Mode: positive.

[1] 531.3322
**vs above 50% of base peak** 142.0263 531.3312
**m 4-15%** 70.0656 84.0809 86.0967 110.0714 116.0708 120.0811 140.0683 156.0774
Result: Low-mass fragments fit 120.0811 C8H10N+, 116.0708 C5H10NO2+, 86.0967 C5H12N+, 84.0809 C5H10N+, 70.0656 C4H8N+. No confident formula. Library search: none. tR 3.2 min.

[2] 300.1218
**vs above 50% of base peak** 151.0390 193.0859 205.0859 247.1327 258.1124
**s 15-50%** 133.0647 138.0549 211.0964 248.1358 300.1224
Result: Likely formula C17H17NO4 ([M+H]+, ion C17H18NO4+). tR 3.3 min.
Peaks: m/z 300.1224 C17H18NO4+ precursor | m/z 258.1124 C15H16NO3+ loss of C2H2O | m/z 211.0964 C11H15O4+ loss of C6H3N | m/z 205.0859 C12H13O3+ loss of C5H5NO | m/z 193.0859 C11H13O3+ | m/z 151.0390 C8H7O3+ | m/z 138.0549 C7H8NO2+ | m/z 133.0647 C9H9O+

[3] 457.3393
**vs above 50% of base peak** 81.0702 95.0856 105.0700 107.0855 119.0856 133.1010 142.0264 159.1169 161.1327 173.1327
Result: Low-mass fragments fit 173.1327 C13H17+, 161.1327 C12H17+, 159.1169 C12H15+, 133.1010 C10H13+, 119.0856 C9H11+, 107.0855 C8H11+, 105.0700 C8H9+, 95.0856 C7H11+, 81.0702 C6H9+. Tentative formulas, best first: C28H45N2O3+, score 0.10. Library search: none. tR 3.4 min.

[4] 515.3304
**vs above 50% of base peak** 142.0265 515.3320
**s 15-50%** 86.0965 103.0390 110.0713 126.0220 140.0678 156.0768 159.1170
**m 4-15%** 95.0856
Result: Low-mass fragments fit 159.1170 C12H15+, 103.0390 C4H7O3+, 95.0856 C7H11+, 86.0965 C5H12N+. Commonly read as 86.0965 (leucine or isoleucine immonium), though other structures fit. No confident formula. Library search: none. tR 3.4 min.

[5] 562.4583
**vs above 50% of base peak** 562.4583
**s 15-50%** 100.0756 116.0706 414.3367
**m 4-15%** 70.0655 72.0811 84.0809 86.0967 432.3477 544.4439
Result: Tentative composition C33H60N3O4+. tR 3.5 min.
Peaks: m/z 562.4583 C33H60N3O4+ precursor | m/z 544.4439 C33H58N3O3+ loss of H2O | m/z 432.3477 C27H46NO3+ | m/z 414.3367 C27H44NO2+ | m/z 116.0706 C5H10NO2+ | m/z 100.0756 C5H10NO+ | m/z 86.0967 C5H12N+ | m/z 84.0809 C5H10N+ | m/z 72.0811 C4H10N+ | m/z 70.0655 C4H8N+

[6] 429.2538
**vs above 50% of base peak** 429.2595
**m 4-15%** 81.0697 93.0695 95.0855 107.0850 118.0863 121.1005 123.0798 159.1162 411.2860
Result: Low-mass fragments fit 159.1162 C12H15+, 118.0863 C5H12NO2+, 107.0850 C8H11+, 95.0855 C7H11+, 93.0695 C7H9+, 81.0697 C6H9+. Tentative formulas, best first: C28H33N2O2+, score 0.25. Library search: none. tR 3.6 min.

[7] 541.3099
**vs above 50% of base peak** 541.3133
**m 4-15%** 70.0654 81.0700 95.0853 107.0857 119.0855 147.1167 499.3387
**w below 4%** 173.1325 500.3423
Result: Low-mass fragments fit 173.1325 C13H17+, 147.1167 C11H15+, 119.0855 C9H11+, 107.0857 C8H11+, 95.0853 C7H11+, 81.0700 C6H9+, 70.0654 C4H8N+. Commonly read as 70.0654 (proline immonium), though other structures fit. No confident formula. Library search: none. tR 3.8 min.

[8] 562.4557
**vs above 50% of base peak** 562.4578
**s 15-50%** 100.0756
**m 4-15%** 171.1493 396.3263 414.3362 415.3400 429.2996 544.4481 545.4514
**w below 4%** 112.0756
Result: Likely formula C33H59N3O4 ([M+H]+, ion C33H60N3O4+). tR 3.9 min.
Peaks: m/z 562.4578 C33H60N3O4+ precursor | m/z 544.4481 C33H58N3O3+ loss of H2O | m/z 414.3362 C27H44NO2+ | m/z 171.1493 C9H19N2O+ | m/z 112.0756 C6H10NO+ | m/z 100.0756 C5H10NO+
Possible structures for C33H59N3O4 [M+H]+ (probability): CC(=O)NCCCCNCCCNC(=O)CCC(C)C1CCC2C3CCC4CC(O)CCC4(C)C3CC(O)C12C (0.21) | CC(=O)NCCCCNCCCNC(=O)CCC(C)C1CCC2C3CC(O)C4CC(O)CCC4(C)C3CCC12C (0.13) | none of these (0.66)

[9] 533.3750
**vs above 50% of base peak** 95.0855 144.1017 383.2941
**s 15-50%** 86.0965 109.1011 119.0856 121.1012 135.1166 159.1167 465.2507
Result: Low-mass fragments fit 159.1167 C12H15+, 135.1166 C10H15+, 119.0856 C9H11+, 109.1011 C8H13+, 95.0855 C7H11+, 86.0965 C5H12N+. Commonly read as 86.0965 (leucine or isoleucine immonium), though other structures fit. No confident formula. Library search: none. tR 4.1 min.

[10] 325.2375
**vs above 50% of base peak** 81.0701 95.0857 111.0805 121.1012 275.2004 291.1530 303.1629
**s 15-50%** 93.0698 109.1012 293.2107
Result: Tentatively the lipid FA 18:3;O2 methyl ester (C19H32O4, [M+H]+). tR 4.3 min.
Peaks: m/z 293.2107 C18H29O3+ loss of CH4O | m/z 275.2004 C18H27O2+ loss of CH6O2 | m/z 111.0805 C7H11O+ | m/z 109.1012 C8H13+ | m/z 95.0857 C7H11+ | m/z 93.0698 C7H9+ | m/z 81.0701 C6H9+

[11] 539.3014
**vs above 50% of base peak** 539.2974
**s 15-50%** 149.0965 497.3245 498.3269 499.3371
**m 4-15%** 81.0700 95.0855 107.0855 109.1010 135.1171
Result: Low-mass fragments fit 149.0965 C10H13O+, 135.1171 C10H15+, 109.1010 C8H13+, 107.0855 C8H11+, 95.0855 C7H11+, 81.0700 C6H9+. No confident formula. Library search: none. tR 4.4 min.

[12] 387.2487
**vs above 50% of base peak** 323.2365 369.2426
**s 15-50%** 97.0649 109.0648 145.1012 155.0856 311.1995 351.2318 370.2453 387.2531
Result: Low-mass fragments fit 155.0856 C12H11+, 145.1012 C11H13+. No confident formula. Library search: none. tR 4.4 min.

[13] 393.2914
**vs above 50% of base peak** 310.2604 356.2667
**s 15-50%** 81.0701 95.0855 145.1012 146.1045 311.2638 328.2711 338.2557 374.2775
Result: Low-mass fragments fit 145.1012 C11H13+, 95.0855 C7H11+, 81.0701 C6H9+. No confident formula. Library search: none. tR 4.8 min.

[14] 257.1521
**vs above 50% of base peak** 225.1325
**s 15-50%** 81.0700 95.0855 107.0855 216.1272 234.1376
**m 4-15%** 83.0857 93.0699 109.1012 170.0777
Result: Tentative composition C15H22NaO2+. Another ion of the same compound would help confirm this. Some main peaks are unassigned, so the spectrum may be mixed. tR 5.0 min.

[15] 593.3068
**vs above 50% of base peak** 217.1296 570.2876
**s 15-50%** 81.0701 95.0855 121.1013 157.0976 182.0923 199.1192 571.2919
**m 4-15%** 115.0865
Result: Low-mass fragments fit 115.0865 C5H11N2O+, 95.0855 C7H11+, 81.0701 C6H9+. No confident formula. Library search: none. tR 5.1 min.

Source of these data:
Organism: Mus musculus
MS platform: Q Exactive
Study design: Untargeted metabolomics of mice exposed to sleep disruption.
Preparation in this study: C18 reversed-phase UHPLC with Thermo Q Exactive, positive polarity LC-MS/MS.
Strain: C57BL/6N
Method: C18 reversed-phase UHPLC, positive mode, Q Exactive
Treatment: sleep disruption (group not specified)
Dataset: ONR MouseStudy
MassIVE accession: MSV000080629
